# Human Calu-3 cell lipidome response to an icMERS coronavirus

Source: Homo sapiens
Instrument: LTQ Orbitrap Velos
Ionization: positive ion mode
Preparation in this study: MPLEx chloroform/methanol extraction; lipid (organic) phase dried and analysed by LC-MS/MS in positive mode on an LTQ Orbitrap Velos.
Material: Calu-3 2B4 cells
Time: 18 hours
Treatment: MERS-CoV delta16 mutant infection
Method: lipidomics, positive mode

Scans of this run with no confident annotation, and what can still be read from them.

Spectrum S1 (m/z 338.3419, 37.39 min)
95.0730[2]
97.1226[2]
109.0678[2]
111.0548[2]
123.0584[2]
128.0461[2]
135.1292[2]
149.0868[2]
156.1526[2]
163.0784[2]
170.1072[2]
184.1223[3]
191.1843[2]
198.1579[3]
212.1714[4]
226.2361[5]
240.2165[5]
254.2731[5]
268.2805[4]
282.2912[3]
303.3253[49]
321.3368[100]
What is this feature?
Ion formula C22H44NO+; adduct and structure open. A better scan would help confirm this.

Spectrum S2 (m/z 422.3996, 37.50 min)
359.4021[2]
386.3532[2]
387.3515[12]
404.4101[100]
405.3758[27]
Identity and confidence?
Best ion formula, uncertain: C27H52NO2+. A better scan would help confirm this. Some main peaks are unassigned, so the spectrum may be mixed.

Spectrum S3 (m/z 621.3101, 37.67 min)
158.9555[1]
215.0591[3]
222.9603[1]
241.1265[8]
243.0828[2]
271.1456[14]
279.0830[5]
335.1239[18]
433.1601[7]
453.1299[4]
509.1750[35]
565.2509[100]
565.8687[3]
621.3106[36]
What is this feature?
Ion formula C33H51O7P2+; adduct and structure open. A better scan would help confirm this.

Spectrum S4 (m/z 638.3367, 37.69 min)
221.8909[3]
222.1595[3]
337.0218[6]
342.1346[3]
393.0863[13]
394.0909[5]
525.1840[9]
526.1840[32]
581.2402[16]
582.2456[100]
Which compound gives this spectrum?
Best ion formula, uncertain: C33H54NO7P2+. This ion alone may not settle the call. Some main peaks are unassigned, so the spectrum may be mixed.

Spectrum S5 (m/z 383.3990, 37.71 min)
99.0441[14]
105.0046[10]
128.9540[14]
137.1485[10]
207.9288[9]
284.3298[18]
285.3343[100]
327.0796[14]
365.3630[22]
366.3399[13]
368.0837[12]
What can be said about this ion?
Best ion formula, uncertain: C24H51N2O+. A better scan would help confirm this.

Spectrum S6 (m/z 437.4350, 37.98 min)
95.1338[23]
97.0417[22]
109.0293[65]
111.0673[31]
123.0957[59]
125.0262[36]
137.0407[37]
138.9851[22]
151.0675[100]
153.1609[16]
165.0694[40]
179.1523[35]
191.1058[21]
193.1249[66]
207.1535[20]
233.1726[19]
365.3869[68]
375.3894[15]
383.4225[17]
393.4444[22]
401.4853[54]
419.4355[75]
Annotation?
Ion formula C29H57O2+; adduct and structure open. A better scan would help confirm this. Some main peaks are unassigned, so the spectrum may be mixed.

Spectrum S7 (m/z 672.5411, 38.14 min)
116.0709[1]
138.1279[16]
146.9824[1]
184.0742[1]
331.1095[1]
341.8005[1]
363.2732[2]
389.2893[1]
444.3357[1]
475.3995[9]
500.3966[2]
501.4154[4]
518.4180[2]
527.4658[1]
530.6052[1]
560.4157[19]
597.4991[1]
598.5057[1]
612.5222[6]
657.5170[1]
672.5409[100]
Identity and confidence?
Formula candidates: C38H74NO8+, score 0.73. Top candidate: [M+H]+ of C38H73NO8. If C38H74NO8+: fragments: 612.5222 C36H70NO6+, 598.5057 C35H68NO6+, 560.4157 C30H58NO8+, 501.4154 C29H57O6+, 500.3966 C28H54NO6+, 475.3995 C27H55O6+, 389.2893 C21H41O6+, 363.2732 C19H39O6+, 138.1279 C9H16N+, 116.0709 C5H10NO2+. Precursor loses C2H4O2 to 612.5222.

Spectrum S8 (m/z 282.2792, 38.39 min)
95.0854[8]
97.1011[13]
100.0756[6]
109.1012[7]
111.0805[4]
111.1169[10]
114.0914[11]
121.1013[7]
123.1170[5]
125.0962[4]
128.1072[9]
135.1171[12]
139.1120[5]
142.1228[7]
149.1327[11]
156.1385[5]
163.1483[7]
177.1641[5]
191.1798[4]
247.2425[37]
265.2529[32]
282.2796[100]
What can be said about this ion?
A weak lead: FA 18:1 amide, C18H35NO, [M+H]+.
Peak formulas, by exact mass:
  282.2796 precursor
  265.2529 C18H33O+ (NH3 lost)
  247.2425 C18H31+ (H2O + NH3 lost)
  156.1385 C9H18NO+ (C9H18 lost)
  149.1327 C11H17+ (C7H19NO lost)
  142.1228 C8H16NO+ (C10H20 lost)
  139.1120 C9H15O+ (C9H21N lost)
  135.1171 C10H15+ (C8H21NO lost)
  128.1072 C7H14NO+ (C11H22 lost)
  125.0962 C8H13O+ (C10H23N lost)
  123.1170 C9H15+ (C9H21NO lost)
  121.1013 C9H13+ (C9H23NO lost)
  114.0914 C6H12NO+ (C12H24 lost)
  111.1169 C8H15+ (C10H21NO lost)
  111.0805 C7H11O+ (C11H25N lost)
  109.1012 C8H13+ (C10H23NO lost)
  100.0756 C5H10NO+ (C13H26 lost)
  97.1011 C7H13+ (C11H23NO lost)
  95.0854 C7H11+ (C11H25NO lost)

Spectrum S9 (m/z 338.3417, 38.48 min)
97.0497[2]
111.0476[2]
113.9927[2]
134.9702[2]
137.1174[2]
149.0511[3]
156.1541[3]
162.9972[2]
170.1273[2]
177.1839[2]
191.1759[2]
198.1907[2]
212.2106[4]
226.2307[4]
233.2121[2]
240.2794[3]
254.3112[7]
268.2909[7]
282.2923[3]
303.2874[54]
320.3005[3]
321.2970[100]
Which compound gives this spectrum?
Best ion formula, uncertain: C22H44NO+. A better scan would help confirm this. Some main peaks are unassigned, so the spectrum may be mixed.

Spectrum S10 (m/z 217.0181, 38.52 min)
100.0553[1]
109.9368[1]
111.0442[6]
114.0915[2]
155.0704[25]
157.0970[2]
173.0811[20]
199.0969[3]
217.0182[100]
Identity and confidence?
Small ions: 111.0442 C6H7O2+.

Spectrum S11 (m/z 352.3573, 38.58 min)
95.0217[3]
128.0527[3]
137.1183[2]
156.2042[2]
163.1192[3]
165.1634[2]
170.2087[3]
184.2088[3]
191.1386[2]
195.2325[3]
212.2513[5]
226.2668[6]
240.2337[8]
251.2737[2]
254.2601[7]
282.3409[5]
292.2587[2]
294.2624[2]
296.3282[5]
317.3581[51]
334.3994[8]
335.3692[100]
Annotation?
Ion formula C23H46NO+; adduct and structure open. A better scan would help confirm this. Some main peaks are unassigned, so the spectrum may be mixed.

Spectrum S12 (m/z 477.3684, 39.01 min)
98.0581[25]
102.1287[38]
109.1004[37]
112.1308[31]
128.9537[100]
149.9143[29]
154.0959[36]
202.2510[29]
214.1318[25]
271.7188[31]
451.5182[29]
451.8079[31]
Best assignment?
Best ion formula, uncertain: C28H49N2O4+. A better scan would help confirm this.

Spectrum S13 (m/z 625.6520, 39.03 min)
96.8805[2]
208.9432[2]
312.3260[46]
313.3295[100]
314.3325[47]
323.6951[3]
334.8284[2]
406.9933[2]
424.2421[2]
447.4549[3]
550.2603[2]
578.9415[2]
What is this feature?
Best ion formula, uncertain: C40H83N2O2+. What was isolated is the M+2 isotope of that ion.

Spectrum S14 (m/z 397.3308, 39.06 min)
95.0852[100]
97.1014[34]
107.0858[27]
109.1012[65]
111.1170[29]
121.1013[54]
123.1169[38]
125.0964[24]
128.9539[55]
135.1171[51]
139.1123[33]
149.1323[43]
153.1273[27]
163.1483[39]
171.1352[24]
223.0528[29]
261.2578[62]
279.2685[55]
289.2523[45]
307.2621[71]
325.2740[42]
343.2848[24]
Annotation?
Best ion formula, uncertain: C24H45O4+.
Peak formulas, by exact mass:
  343.2848 C20H39O4+ (C4H6 lost)
  325.2740 C20H37O3+ (C4H8O lost)
  307.2621 C20H35O2+ (C4H10O2 lost)
  279.2685 C19H35O+ (C5H10O3 lost)
  261.2578 C19H33+ (C5H12O4 lost)
  163.1483 C12H19+
  153.1273 C10H17O+
  149.1323 C11H17+
  139.1123 C9H15O+
  135.1171 C10H15+
  125.0964 C8H13O+
  123.1169 C9H15+
  121.1013 C9H13+
  111.1170 C8H15+
  109.1012 C8H13+
  107.0858 C8H11+
  97.1014 C7H13+
  95.0852 C7H11+

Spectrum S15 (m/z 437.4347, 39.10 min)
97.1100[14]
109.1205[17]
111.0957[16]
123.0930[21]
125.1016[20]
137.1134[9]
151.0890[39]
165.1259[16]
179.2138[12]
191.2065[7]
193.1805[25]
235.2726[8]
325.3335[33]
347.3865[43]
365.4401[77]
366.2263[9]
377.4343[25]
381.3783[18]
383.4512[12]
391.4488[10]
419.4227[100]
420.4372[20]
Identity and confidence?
Best ion formula, uncertain: C29H57O2+.

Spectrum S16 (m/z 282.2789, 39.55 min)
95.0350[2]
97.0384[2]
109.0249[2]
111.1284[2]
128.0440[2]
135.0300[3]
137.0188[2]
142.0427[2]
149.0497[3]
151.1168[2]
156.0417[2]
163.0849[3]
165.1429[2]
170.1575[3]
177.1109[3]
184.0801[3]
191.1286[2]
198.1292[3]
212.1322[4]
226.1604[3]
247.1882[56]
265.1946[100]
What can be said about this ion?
Ion formula C18H36NO+; adduct and structure open. A better scan would help confirm this. Some main peaks are unassigned, so the spectrum may be mixed.

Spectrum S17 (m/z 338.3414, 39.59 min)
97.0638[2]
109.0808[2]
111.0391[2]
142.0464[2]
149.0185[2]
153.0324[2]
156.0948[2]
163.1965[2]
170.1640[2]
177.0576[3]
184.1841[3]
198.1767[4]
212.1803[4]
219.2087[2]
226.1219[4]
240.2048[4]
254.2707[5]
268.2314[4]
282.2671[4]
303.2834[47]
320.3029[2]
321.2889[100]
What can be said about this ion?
Ion formula C22H44NO+; adduct and structure open. A better scan would help confirm this. Some main peaks are unassigned, so the spectrum may be mixed.

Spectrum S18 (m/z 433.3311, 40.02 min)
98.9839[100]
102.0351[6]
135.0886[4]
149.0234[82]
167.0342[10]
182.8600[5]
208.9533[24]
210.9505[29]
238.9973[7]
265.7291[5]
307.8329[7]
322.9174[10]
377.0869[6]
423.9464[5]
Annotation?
Best ion formula, uncertain: C27H45O4+. A better scan would help confirm this.

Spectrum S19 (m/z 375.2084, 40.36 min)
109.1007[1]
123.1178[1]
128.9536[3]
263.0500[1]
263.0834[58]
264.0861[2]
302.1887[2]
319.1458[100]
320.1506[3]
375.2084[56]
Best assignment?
Formula candidates: C22H32O3P+, score 0.69; C21H28FN2O3+, score 0.12. If C22H32O3P+: peaks explained: 319.1458 C18H24O3P+, 263.0834 C14H16O3P+. Precursor loses C4H8 to 319.1458.

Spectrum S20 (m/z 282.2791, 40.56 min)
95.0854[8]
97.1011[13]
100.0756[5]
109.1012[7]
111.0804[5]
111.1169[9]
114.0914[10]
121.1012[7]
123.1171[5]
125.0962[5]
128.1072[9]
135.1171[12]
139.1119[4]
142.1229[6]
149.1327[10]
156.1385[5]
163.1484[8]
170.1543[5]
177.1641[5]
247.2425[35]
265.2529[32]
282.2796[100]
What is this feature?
A weak lead: FA 18:1 amide, C18H35NO, [M+H]+.
Peak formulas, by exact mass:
  282.2796 precursor
  265.2529 C18H33O+ (NH3 lost)
  247.2425 C18H31+ (H2O + NH3 lost)
  170.1543 C10H20NO+ (C8H16 lost)
  156.1385 C9H18NO+ (C9H18 lost)
  149.1327 C11H17+ (C7H19NO lost)
  142.1229 C8H16NO+ (C10H20 lost)
  139.1119 C9H15O+ (C9H21N lost)
  135.1171 C10H15+ (C8H21NO lost)
  128.1072 C7H14NO+ (C11H22 lost)
  125.0962 C8H13O+ (C10H23N lost)
  123.1171 C9H15+ (C9H21NO lost)
  121.1012 C9H13+ (C9H23NO lost)
  114.0914 C6H12NO+ (C12H24 lost)
  111.1169 C8H15+ (C10H21NO lost)
  111.0804 C7H11O+ (C11H25N lost)
  109.1012 C8H13+ (C10H23NO lost)
  100.0756 C5H10NO+ (C13H26 lost)
  97.1011 C7H13+ (C11H23NO lost)
  95.0854 C7H11+ (C11H25NO lost)

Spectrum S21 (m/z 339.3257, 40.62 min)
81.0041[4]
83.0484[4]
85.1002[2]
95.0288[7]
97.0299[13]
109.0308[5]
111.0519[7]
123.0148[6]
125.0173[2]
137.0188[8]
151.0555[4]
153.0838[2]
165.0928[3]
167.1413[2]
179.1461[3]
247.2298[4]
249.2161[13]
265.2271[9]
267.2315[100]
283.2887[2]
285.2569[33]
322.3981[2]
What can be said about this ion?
Best ion formula, uncertain: C22H43O2+.
Peak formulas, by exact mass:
  267.2315 C17H31O2+ (C5H12 lost)

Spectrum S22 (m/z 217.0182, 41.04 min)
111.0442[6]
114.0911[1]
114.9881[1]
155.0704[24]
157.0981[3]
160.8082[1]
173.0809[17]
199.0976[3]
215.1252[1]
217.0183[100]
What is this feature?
Small ions: 111.0442 C6H7O2+.
